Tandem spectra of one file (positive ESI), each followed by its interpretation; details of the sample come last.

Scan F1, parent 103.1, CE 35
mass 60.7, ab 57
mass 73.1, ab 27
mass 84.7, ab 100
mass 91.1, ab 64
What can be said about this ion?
Ion formula probably C6H15O+. The call may need more than this one scan. RT = 22 s

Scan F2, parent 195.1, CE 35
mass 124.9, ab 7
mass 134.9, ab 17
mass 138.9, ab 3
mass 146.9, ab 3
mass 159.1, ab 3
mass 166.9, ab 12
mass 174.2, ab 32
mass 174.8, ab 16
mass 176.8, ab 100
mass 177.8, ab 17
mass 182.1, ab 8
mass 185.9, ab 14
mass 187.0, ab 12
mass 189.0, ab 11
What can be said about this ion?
Ion formula probably C8H11N4O2+. The call may need more than this one scan. RT = 39 s

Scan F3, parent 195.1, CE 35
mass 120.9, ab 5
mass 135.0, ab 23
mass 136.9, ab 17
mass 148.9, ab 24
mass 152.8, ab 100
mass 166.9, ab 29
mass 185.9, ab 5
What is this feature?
Ion formula probably C8H11N4O2+. The call may need more than this one scan. RT = 137 s

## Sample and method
Source given for the study: Solanum lycopersicum
Instrument: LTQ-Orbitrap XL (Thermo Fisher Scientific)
Sample: organism: Solanum lycopersicum; cultivar: Micro-Tom; tissue: fruit; ecotype: Micro-Tom; dev stage: stage 3 fruit
Data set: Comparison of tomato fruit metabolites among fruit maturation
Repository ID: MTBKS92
